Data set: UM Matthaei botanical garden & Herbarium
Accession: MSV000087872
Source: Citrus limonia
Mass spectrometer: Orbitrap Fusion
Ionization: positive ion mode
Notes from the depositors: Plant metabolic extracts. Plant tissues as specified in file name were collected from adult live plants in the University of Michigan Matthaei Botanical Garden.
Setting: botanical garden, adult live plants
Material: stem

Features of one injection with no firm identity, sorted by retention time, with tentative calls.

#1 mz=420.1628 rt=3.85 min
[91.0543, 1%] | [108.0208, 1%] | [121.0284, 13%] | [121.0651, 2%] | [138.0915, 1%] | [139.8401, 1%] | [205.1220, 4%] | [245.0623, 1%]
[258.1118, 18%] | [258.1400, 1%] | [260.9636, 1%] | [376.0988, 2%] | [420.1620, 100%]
Losses from the precursor: C6H10O5 to 258.1118. Low-mass fragments fit 138.0915 C8H12NO+, 121.0651 C8H9O+. Formula: undetermined. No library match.

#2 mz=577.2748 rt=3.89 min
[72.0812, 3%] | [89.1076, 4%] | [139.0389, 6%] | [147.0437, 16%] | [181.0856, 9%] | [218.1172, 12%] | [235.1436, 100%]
Low-mass fragments fit 139.0389 C7H7O3+. Tentative formulas, best first: C29H41N2O10+, score 0.50. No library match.

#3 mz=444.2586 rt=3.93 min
[70.0657, 59%] C4H8N+ | [81.0703, 5%] C6H9+ | [93.0701, 23%] C7H9+ | [95.0858, 12%] C7H11+ | [107.0857, 22%] C8H11+ | [127.0387, 5%] C6H7O3+ | [128.0704, 6%] C6H10NO2+ | [130.0861, 25%] C6H12NO2+
[135.1165, 9%] C10H15+ | [256.1176, 11%] C12H18NO5+ (C10H20O3 lost) | [274.1279, 25%] C12H20NO6+ (C10H18O2 lost) | [292.1383, 100%] | [426.2480, 17%] C22H36NO7+ (H2O lost) | [444.2582, 48%] C22H38NO8+ (precursor)
Ion formula C22H38NO8+; adduct and structure open.

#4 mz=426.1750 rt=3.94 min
[70.0657, 100%] C4H8N+ | [109.0287, 8%] C6H5O2+ | [110.0602, 5%] C6H8NO+ | [112.0759, 6%] C6H10NO+ | [127.0389, 8%] C6H7O3+ | [128.0706, 20%] C6H10NO2+ | [130.0862, 23%] C6H12NO2+ | [145.0493, 5%] C6H9O4+
[172.0966, 4%] | [187.0598, 5%] C8H11O5+ | [238.1069, 7%] C12H16NO4+ (C8H12O5 lost) | [256.1174, 25%] C12H18NO5+ (C8H10O4 lost) | [274.1279, 47%] C12H20NO6+ (C8H8O3 lost) | [426.1750, 18%] C20H28NO9+ (precursor)
C20H28NO9+; most likely C20H27NO9 as [M+H]+. No structure assigned. This scan alone may not settle the call.

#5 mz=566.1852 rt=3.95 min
[116.0707, 10%] C5H10NO2+ | [139.0387, 100%] C7H7O3+ | [151.0387, 49%] C8H7O3+ | [169.0494, 12%] C8H9O4+ | [295.0789, 8%] | [302.1591, 3%] | [313.0911, 10%] C14H17O8+ | [451.1203, 2%]
Best ion formula, uncertain: C26H32NO13+. This scan alone may not settle the call.

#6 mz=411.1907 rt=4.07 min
[72.0813, 6%] C4H10N+ | [110.0238, 33%] C5H4NO2+ | [152.0704, 98%] C8H10NO2+ | [169.0969, 100%] C8H13N2O2+ | [177.0543, 4%] C10H9O3+ | [191.0816, 2%] | [203.0520, 5%] | [235.1428, 3%]
[243.1013, 4%] | [307.1276, 3%] | [394.1646, 4%] C23H24NO5+ (NH3 lost) | [411.1937, 47%] C23H27N2O5+ (precursor)
C23H27N2O5+; most likely C23H26N2O5 as [M+H]+. No structure assigned.

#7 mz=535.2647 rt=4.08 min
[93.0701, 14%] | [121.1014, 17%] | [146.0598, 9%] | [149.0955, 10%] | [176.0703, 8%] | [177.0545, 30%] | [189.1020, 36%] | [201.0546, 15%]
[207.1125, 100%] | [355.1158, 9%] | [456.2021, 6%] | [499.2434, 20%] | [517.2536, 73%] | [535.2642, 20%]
Losses from the precursor: 2 H2O to 499.2434. Low-mass fragments fit 146.0598 C9H8NO+, 121.1014 C9H13+, 93.0701 C7H9+. Formula: undetermined. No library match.

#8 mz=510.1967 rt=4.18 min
[70.0657, 100%] C4H8N+ | [109.0286, 6%] C6H5O2+ | [110.0598, 4%] C6H8NO+ | [112.0759, 6%] C6H10NO+ | [127.0389, 10%] C6H7O3+ | [128.0705, 17%] C6H10NO2+ | [130.0862, 29%] C6H12NO2+ | [177.0541, 5%] C10H9O3+
[187.0603, 6%] C8H11O5+ | [209.0802, 4%] C11H13O4+ | [238.1076, 8%] C12H16NO4+ | [256.1173, 29%] C12H18NO5+ | [274.1280, 78%] C12H20NO6+ | [510.1948, 59%] C24H32NO11+ (precursor)
Best ion formula, uncertain: C24H32NO11+. This scan alone may not settle the call.

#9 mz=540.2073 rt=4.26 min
[70.0657, 100%] C4H8N+ | [115.0390, 16%] C5H7O3+ | [121.1012, 27%] C9H13+ | [128.0704, 20%] C6H10NO2+ | [130.0861, 31%] C6H12NO2+ | [133.0495, 12%] C5H9O4+ | [175.1480, 20%] C13H19+ | [193.1582, 25%] C13H21O+
[195.0651, 17%] C10H11O4+ | [212.0913, 29%] C10H14NO4+ | [219.1012, 12%] C13H15O3+ | [256.1171, 32%] | [274.1279, 94%] C12H20NO6+ | [540.2072, 46%] C25H34NO12+ (precursor)
Best ion formula, uncertain: C25H34NO12+.

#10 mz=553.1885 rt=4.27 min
[143.1543, 1%] | [147.0438, 2%] C9H7O2+ | [207.0645, 1%] | [218.1172, 1%] | [289.1905, 13%] | [349.0886, 1%] C15H18NaO8+ | [349.2119, 2%] | [391.1358, 17%] C18H24NaO8+ (C6H10O5 lost)
[493.2546, 3%] | [553.1878, 100%] C24H34NaO13+ (precursor)
Best ion formula, uncertain: C24H34NaO13+. Another ion of the same compound would help confirm this.

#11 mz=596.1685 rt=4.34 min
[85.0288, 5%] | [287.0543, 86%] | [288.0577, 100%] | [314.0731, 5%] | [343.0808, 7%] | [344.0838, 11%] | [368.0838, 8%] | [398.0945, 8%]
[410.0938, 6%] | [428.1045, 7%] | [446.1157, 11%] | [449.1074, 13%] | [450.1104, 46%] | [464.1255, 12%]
Ion formula C27H31O15+; adduct and structure open. What was isolated is the M+1 isotope of that ion.

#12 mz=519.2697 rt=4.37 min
[75.0445, 5%] C3H7O2+ | [93.0702, 18%] C7H9+ | [121.1012, 40%] C9H13+ | [146.0599, 5%] C9H8NO+ | [148.0754, 18%] C9H10NO+ | [149.0959, 8%] C10H13O+ | [160.0754, 64%] C10H10NO+ | [167.1063, 7%] C10H15O2+
[190.0861, 4%] C11H12NO2+ | [191.1175, 63%] C11H15N2O+ | [458.2153, 4%] | [470.2170, 10%] C26H32NO7+ (CH7NO lost) | [501.2579, 8%] | [519.2693, 100%] C27H39N2O8+ (precursor)
C27H39N2O8+; most likely C27H38N2O8 as [M+H]+. No structure assigned.

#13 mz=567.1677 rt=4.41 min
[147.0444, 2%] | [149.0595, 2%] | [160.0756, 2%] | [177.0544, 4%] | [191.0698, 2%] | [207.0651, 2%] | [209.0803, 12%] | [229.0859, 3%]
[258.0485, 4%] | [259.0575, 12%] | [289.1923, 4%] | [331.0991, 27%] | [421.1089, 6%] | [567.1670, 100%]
C24H32NaO14+; most likely C24H32O14 as [M+Na]+. No structure assigned.

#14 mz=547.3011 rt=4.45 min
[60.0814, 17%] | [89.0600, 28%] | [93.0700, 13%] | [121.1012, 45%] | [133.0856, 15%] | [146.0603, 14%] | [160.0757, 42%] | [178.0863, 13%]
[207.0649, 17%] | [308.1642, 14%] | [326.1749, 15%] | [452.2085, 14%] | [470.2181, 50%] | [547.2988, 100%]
Tentative formulas, best first: C29H43N2O8+, score 0.59. If C29H43N2O8+: fragments: 470.2181 C26H32NO7+, 452.2085 C26H30NO6+, 326.1749 C20H24NO3+, 308.1642 C20H22NO2+, 207.0649 C11H11O4+, 178.0863 C10H12NO2+, 160.0757 C10H10NO+, 146.0603 C9H8NO+, 121.1012 C9H13+, 93.0700 C7H9+, 60.0814 C3H10N+. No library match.

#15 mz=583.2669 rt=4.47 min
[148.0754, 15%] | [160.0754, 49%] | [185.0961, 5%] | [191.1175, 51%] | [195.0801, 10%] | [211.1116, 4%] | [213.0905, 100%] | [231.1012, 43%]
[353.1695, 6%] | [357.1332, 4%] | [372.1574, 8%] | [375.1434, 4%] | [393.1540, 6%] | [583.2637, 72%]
Low-mass fragments fit 160.0754 C10H10NO+, 148.0754 C9H10NO+. Formula: undetermined. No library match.

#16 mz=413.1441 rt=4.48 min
[71.0497, 13%] C4H7O+ | [85.0288, 20%] C4H5O2+ | [125.0598, 5%] C7H9O2+ | [129.0545, 11%] C6H9O3+ | [143.0704, 3%] | [145.1008, 3%] | [177.0541, 4%] | [187.1115, 3%]
[205.1218, 3%] | [207.0647, 100%] C11H11O4+ | [215.1062, 5%] C14H15O2+ (C5H10O8 lost) | [233.1164, 4%] | [249.0751, 31%] C13H13O5+ (C6H12O5 lost) | [353.1214, 7%]
C19H25O10+; most likely C19H24O10 as [M+H]+. No structure assigned.

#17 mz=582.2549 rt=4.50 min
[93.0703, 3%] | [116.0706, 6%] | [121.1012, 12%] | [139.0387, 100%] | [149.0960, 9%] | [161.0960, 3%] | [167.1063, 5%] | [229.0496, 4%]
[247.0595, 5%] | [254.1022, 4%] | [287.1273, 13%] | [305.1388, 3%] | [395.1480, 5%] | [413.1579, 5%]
Low-mass fragments fit 149.0960 C10H13O+, 139.0387 C7H7O3+, 121.1012 C9H13+, 116.0706 C5H10NO2+. Formula: undetermined. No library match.

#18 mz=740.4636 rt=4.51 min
[87.0444, 18%] C4H7O2+ | [89.0601, 100%] C4H9O2+ (*CCOCCO) | [107.0704, 3%] | [131.0700, 8%] C6H11O3+ | [133.0858, 75%] C6H13O3+ (*CCOCCOCCO) | [175.0963, 4%] C8H15O4+ | [177.1118, 24%] C8H17O4+ (*CCOCCOCCOCCO) | [221.1382, 2%]
Likely HO-PEG16-OH, OCCOCCOCCOCCOCCOCCOCCOCCOCCOCCOCCOCCOCCOCCOCCOCCO (C32H66O17, [M+NH4]+).
Candidates for C32H66O17 [M+NH4]+, with the chance of each: HO-PEG16-OH, OCCOCCOCCOCCOCCOCCOCCOCCOCCOCCOCCOCCOCCOCCOCCOCCO, p=0.84; not listed, p=0.16

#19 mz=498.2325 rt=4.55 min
[70.0657, 4%] C4H8N+ | [72.0813, 29%] C4H10N+ | [90.0917, 6%] C4H12NO+ | [147.0438, 87%] C9H7O2+ | [181.0490, 2%] | [229.0857, 2%] | [236.1276, 100%] C13H18NO3+
Best ion formula, uncertain: C24H36NO10+.

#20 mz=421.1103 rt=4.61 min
[185.0418, 9%] C6H10NaO5+ | [258.0493, 10%] C12H11NaO5+• | [259.0572, 41%] C12H12NaO5+ (C6H10O5 lost) | [390.0931, 1%] | [421.1096, 100%] C18H22NaO10+ (precursor)
C18H22NaO10+; most likely C18H22O10 as [M+Na]+. No structure assigned.
Candidates for C18H22O10 [M+Na]+, with the chance of each: Cnidioside B, COc1c(OC2OC(CO)C(O)C(O)C2O)c(CCC(=O)O)cc2ccoc12, p=0.08; Picraquassioside A, COc1c(CCC(=O)O)c(OC2OC(CO)C(O)C(O)C2O)cc2occc12, p=0.04; not listed, p=0.88

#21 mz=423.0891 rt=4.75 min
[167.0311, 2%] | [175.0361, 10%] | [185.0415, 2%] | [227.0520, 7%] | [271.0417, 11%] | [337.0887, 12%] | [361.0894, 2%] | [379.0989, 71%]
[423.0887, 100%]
C17H20NaO11+; most likely C17H20O11 as [M+Na]+. No structure assigned.

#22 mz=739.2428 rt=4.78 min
[69.0340, 28%] C4H5O+ | [71.0497, 31%] C4H7O+ | [85.0288, 54%] C4H5O2+ | [219.0287, 37%] C11H7O5+ | [245.0438, 30%] C13H9O5+ | [261.0383, 28%] | [263.0541, 100%] | [315.0853, 65%]
[327.0841, 28%] | [369.0962, 63%] C20H17O7+ | [395.1115, 58%] | [407.0984, 28%] C19H19O10+ | [413.1222, 94%] C22H21O8+ | [431.1327, 84%] C22H23O9+
Best ion formula, uncertain: C34H43O18+.

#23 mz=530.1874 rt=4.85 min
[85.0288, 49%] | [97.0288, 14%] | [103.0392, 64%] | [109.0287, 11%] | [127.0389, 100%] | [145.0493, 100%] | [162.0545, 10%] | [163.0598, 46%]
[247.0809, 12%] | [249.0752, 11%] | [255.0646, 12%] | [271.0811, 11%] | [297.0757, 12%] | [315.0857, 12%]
Low-mass fragments fit 127.0389 C6H7O3+, 109.0287 C6H5O2+, 103.0392 C4H7O3+, 97.0288 C5H5O2+, 85.0288 C4H5O2+. Formula: undetermined. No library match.

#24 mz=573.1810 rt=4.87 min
[85.0288, 21%] C4H5O2+ | [97.0285, 3%] | [103.0392, 29%] C4H7O3+ | [109.0287, 3%] | [127.0389, 28%] C6H7O3+ | [145.0493, 32%] C6H9O4+ | [163.0597, 12%] C6H11O5+ | [207.0648, 100%] C11H11O4+
[249.0752, 68%] C13H13O5+ | [291.0858, 9%] C15H15O6+ | [315.0874, 4%] | [333.0948, 4%] | [357.0965, 5%] | [375.1058, 4%]
C25H33O15+; most likely C25H32O15 as [M+H]+. No structure assigned.

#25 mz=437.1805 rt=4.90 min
[93.0702, 20%] C7H9+ | [109.1013, 12%] C8H13+ | [121.1011, 56%] C9H13+ | [127.0388, 11%] C6H7O3+ | [139.0387, 100%] C7H7O3+ | [149.0960, 17%] C10H13O+ | [163.0386, 61%] C9H7O3+ | [177.0542, 14%] C10H9O3+
[181.0491, 13%] C9H9O4+ | [205.0491, 29%] C11H9O4+ | [217.0489, 13%] C12H9O4+ | [229.0491, 22%] C13H9O4+ | [247.0597, 22%] C13H11O5+ (C9H18O4 lost) | [247.1319, 14%]
Best ion formula, uncertain: C22H29O9+.

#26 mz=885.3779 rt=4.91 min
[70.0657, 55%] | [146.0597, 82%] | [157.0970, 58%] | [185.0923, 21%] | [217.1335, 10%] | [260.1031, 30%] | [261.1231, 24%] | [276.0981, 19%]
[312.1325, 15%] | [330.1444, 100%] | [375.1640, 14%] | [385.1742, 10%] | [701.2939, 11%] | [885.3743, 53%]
Low-mass fragments fit 157.0970 C7H13N2O2+, 70.0657 C4H8N+. Often a marker: 70.0657 (proline immonium); isomers are possible. Formula: undetermined. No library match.

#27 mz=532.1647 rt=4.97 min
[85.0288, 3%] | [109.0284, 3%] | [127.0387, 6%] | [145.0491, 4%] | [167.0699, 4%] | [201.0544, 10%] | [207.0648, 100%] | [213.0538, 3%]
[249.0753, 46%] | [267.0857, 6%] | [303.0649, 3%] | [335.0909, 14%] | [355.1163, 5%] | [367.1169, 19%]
Low-mass fragments fit 127.0387 C6H7O3+. Formula: undetermined. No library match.

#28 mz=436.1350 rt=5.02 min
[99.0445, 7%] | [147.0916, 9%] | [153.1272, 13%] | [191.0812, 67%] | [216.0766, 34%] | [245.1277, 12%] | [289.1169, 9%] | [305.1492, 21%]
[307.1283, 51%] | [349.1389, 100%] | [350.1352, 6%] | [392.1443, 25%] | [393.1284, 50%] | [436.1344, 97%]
Tentative formulas, best first: C19H22N3O9+, score 0.56. The first would be C19H21N3O9 as [M+H]+. If C19H22N3O9+: peaks explained: 393.1284 C18H21N2O8+, 350.1352 C16H20N3O6+, 349.1389 C17H21N2O6+, 307.1283 C15H19N2O5+, 305.1492 C16H21N2O4+, 216.0766 C11H10N3O2+, 191.0812 C10H11N2O2+, 153.1272 C10H17O+, 147.0916 C9H11N2+, 99.0445 C5H7O2+. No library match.

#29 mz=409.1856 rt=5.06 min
[93.0703, 45%] C7H9+ | [99.0443, 56%] C5H7O2+ | [119.0856, 66%] C9H11+ | [121.1011, 100%] C9H13+ | [147.0802, 33%] C10H11O+ | [148.0875, 28%] C10H12O+• | [149.0957, 51%] C10H13O+ | [173.0960, 29%] C12H13O+
[173.1322, 28%] C13H17+ | [201.1269, 46%] C14H17O+ | [229.1215, 76%] | [247.1331, 26%] C15H19O3+ (C6H10O5 lost) | [248.1278, 21%] | [409.1852, 95%] C21H29O8+ (precursor)
C21H29O8+; most likely C21H28O8 as [M+H]+. No structure assigned.
